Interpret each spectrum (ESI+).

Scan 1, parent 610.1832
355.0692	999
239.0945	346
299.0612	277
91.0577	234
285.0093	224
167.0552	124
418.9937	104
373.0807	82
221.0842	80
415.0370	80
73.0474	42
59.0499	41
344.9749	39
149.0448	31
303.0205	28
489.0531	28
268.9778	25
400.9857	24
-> Likely siloxane background ion. RT = 8.3 min

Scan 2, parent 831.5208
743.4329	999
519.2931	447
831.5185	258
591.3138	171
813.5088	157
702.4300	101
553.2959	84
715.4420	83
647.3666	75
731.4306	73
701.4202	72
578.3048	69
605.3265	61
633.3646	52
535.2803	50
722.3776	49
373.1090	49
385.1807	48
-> Best ion formula, uncertain: C42H75N2O14+. Another ion of the same compound would help confirm this. RT = 8.3 min.
Annotated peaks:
- m/z 831.5185 C42H75N2O14+ precursor
- m/z 813.5088 C42H73N2O13+
- m/z 743.4329 C37H63N2O13+
- m/z 715.4420 C41H63O10+
- m/z 702.4300 C35H62N2O12+•
- m/z 701.4202 C35H61N2O12+
- m/z 605.3265 C28H49N2O12+
- m/z 591.3138 C27H47N2O12+
- m/z 553.2959 C24H45N2O12+
- m/z 519.2931 C24H43N2O10+
- m/z 373.1090 C11H21N2O12+

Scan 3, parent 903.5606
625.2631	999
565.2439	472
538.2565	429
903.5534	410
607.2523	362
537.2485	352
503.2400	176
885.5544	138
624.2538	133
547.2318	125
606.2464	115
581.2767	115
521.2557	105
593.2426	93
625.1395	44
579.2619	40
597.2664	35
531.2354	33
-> Best ion formula, uncertain: C55H75N4O7+. Class: Tetrapyrroles and derivatives. RT = 8.3 min.
Annotated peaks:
- m/z 903.5534 C55H75N4O7+ precursor
- m/z 885.5544 C55H73N4O6+
- m/z 606.2464 C35H34N4O6+•
- m/z 581.2767 C34H37N4O5+
- m/z 565.2439 C33H33N4O5+
- m/z 547.2318 C30H33N3O7+•
- m/z 538.2565 C29H36N3O7+
- m/z 537.2485 C32H33N4O4+
- m/z 521.2557 C32H33N4O3+

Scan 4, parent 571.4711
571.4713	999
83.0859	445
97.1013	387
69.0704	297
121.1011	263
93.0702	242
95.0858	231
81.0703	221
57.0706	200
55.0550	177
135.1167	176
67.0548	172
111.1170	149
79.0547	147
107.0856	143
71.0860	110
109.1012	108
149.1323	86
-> Best ion formula, uncertain: C37H63O4+. RT = 8.3 min.
Annotated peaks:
- m/z 571.4713 C37H63O4+ precursor
- m/z 149.1323 C11H17+
- m/z 135.1167 C10H15+
- m/z 121.1011 C9H13+
- m/z 111.1170 C8H15+
- m/z 109.1012 C8H13+
- m/z 107.0856 C8H11+
- m/z 97.1013 C7H13+
- m/z 95.0858 C7H11+
- m/z 93.0702 C7H9+
- m/z 83.0859 C6H11+
- m/z 81.0703 C6H9+
- m/z 79.0547 C6H7+
- m/z 71.0860 C5H11+
- m/z 69.0704 C5H9+
- m/z 67.0548 C5H7+
- m/z 57.0706 C4H9+
- m/z 55.0550 C4H7+

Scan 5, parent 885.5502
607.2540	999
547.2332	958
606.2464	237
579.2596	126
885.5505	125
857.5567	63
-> Tentatively Pheophytin-b, C=Cc1c(C)c2cc3nc(c4c5[nH]c(cc6nc(cc1[nH]2)C(C=O)=C6CC)c(C)c5C(=O)C4C(=O)OC)C(CCC(=O)OCC=C(C)CCCC(C)CCCC(C)CCCC(C)C)C3C or a related isomer (C55H72N4O6, [M+H]+). Class: Tetrapyrroles and derivatives. RT = 8.3 min.
Possible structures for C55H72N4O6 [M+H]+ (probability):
- Pheophytin-b, C=Cc1c(C)c2cc3nc(c4c5[nH]c(cc6nc(cc1[nH]2)C(C=O)=C6CC)c(C)c5C(=O)C4C(=O)OC)C(CCC(=O)OCC=C(C)CCCC(C)CCCC(C)CCCC(C)C)C3C (0.67)
- not listed (0.33)
Annotated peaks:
- m/z 885.5505 C55H73N4O6+ precursor
- m/z 857.5567 C54H73N4O5+
- m/z 607.2540 C35H35N4O6+
- m/z 606.2464 C35H34N4O6+•
- m/z 579.2596 C34H35N4O5+
- m/z 547.2332 C33H31N4O4+

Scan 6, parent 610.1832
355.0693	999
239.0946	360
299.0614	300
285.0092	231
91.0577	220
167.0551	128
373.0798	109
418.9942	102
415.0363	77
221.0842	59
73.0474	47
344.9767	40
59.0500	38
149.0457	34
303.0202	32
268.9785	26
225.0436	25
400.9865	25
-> Likely siloxane background ion. RT = 8.3 min

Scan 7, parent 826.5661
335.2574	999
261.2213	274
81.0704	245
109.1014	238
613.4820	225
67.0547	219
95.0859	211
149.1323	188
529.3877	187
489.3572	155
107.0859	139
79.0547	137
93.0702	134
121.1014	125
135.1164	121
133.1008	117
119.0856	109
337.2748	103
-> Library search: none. No confident formula. Fragments with one fitting formula: 149.1323 C11H17+, 135.1164 C10H15+, 133.1008 C10H13+, 121.1014 C9H13+, 119.0856 C9H11+, 109.1014 C8H13+, 107.0859 C8H11+, 95.0859 C7H11+, 93.0702 C7H9+, 81.0704 C6H9+, 79.0547 C6H7+, 67.0547 C5H7+. RT = 8.3 min

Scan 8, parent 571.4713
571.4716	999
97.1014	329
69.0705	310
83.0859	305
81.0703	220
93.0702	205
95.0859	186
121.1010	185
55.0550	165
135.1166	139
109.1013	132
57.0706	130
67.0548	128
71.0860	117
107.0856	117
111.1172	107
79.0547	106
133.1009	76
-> Best ion formula, uncertain: C37H63O4+. RT = 8.3 min.
Annotated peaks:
- m/z 571.4716 C37H63O4+ precursor
- m/z 135.1166 C10H15+
- m/z 133.1009 C10H13+
- m/z 121.1010 C9H13+
- m/z 111.1172 C8H15+
- m/z 109.1013 C8H13+
- m/z 107.0856 C8H11+
- m/z 97.1014 C7H13+
- m/z 95.0859 C7H11+
- m/z 93.0702 C7H9+
- m/z 83.0859 C6H11+
- m/z 81.0703 C6H9+
- m/z 79.0547 C6H7+
- m/z 71.0860 C5H11+
- m/z 69.0705 C5H9+
- m/z 67.0548 C5H7+
- m/z 57.0706 C4H9+
- m/z 55.0550 C4H7+

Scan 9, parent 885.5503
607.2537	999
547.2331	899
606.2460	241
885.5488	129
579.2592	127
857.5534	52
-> Tentatively Pheophytin-b, C=Cc1c(C)c2cc3nc(c4c5[nH]c(cc6nc(cc1[nH]2)C(C=O)=C6CC)c(C)c5C(=O)C4C(=O)OC)C(CCC(=O)OCC=C(C)CCCC(C)CCCC(C)CCCC(C)C)C3C or a related isomer (C55H72N4O6, [M+H]+). Class: Tetrapyrroles and derivatives. RT = 8.3 min.
Possible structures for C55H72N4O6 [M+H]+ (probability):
- Pheophytin-b, C=Cc1c(C)c2cc3nc(c4c5[nH]c(cc6nc(cc1[nH]2)C(C=O)=C6CC)c(C)c5C(=O)C4C(=O)OC)C(CCC(=O)OCC=C(C)CCCC(C)CCCC(C)CCCC(C)C)C3C (0.67)
- not listed (0.33)
Annotated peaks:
- m/z 885.5488 C55H73N4O6+ precursor
- m/z 607.2537 C35H35N4O6+
- m/z 606.2460 C35H34N4O6+•
- m/z 579.2592 C34H35N4O5+
- m/z 547.2331 C33H31N4O4+

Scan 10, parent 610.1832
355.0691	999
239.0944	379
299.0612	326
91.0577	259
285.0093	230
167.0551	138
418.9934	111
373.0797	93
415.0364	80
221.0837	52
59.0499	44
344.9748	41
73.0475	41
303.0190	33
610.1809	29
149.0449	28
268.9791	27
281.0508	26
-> Likely siloxane background ion. RT = 8.3 min

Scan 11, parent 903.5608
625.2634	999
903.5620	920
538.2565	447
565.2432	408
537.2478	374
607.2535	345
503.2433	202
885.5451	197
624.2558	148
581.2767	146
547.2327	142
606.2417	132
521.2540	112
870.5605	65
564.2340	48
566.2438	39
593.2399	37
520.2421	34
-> Best ion formula, uncertain: C45H84NaO16+. Another ion of the same compound would help confirm this. RT = 8.3 min

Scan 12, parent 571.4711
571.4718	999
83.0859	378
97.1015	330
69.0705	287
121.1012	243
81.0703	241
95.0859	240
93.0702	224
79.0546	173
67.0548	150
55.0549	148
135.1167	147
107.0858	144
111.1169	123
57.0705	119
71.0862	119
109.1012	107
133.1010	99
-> Best ion formula, uncertain: C37H63O4+. RT = 8.3 min.
Annotated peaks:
- m/z 571.4718 C37H63O4+ precursor
- m/z 135.1167 C10H15+
- m/z 133.1010 C10H13+
- m/z 121.1012 C9H13+
- m/z 111.1169 C8H15+
- m/z 109.1012 C8H13+
- m/z 107.0858 C8H11+
- m/z 97.1015 C7H13+
- m/z 95.0859 C7H11+
- m/z 93.0702 C7H9+
- m/z 83.0859 C6H11+
- m/z 81.0703 C6H9+
- m/z 79.0546 C6H7+
- m/z 71.0862 C5H11+
- m/z 69.0705 C5H9+
- m/z 67.0548 C5H7+
- m/z 57.0705 C4H9+
- m/z 55.0549 C4H7+

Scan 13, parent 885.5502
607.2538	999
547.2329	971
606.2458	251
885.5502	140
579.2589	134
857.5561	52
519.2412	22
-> Tentatively Pheophytin-b, C=Cc1c(C)c2cc3nc(c4c5[nH]c(cc6nc(cc1[nH]2)C(C=O)=C6CC)c(C)c5C(=O)C4C(=O)OC)C(CCC(=O)OCC=C(C)CCCC(C)CCCC(C)CCCC(C)C)C3C or a related isomer (C55H72N4O6, [M+H]+). Class: Tetrapyrroles and derivatives. RT = 8.3 min.
Possible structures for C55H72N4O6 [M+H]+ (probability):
- Pheophytin-b, C=Cc1c(C)c2cc3nc(c4c5[nH]c(cc6nc(cc1[nH]2)C(C=O)=C6CC)c(C)c5C(=O)C4C(=O)OC)C(CCC(=O)OCC=C(C)CCCC(C)CCCC(C)CCCC(C)C)C3C (0.67)
- not listed (0.33)
Annotated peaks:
- m/z 885.5502 C55H73N4O6+ precursor
- m/z 857.5561 C54H73N4O5+
- m/z 607.2538 C35H35N4O6+
- m/z 606.2458 C35H34N4O6+•
- m/z 579.2589 C34H35N4O5+
- m/z 547.2329 C33H31N4O4+

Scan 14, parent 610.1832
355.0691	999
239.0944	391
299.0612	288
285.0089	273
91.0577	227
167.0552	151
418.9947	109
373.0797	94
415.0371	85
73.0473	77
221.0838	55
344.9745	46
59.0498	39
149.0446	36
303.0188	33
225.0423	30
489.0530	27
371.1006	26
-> Likely siloxane background ion. RT = 8.3 min

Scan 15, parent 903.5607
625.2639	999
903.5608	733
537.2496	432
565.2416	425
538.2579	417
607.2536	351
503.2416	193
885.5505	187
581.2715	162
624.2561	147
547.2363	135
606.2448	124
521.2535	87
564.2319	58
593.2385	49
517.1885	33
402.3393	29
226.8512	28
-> Best ion formula, uncertain: C45H84NaO16+. Another ion of the same compound would help confirm this. RT = 8.4 min

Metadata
Sample origin: Podocarpus macrophyllus
Acquired on: Orbitrap Fusion
Study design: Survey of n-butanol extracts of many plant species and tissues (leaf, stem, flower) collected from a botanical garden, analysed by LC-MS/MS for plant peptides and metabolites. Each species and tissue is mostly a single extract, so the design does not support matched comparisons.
Run details: setting: botanical garden, adult live plants; material: stem
Project: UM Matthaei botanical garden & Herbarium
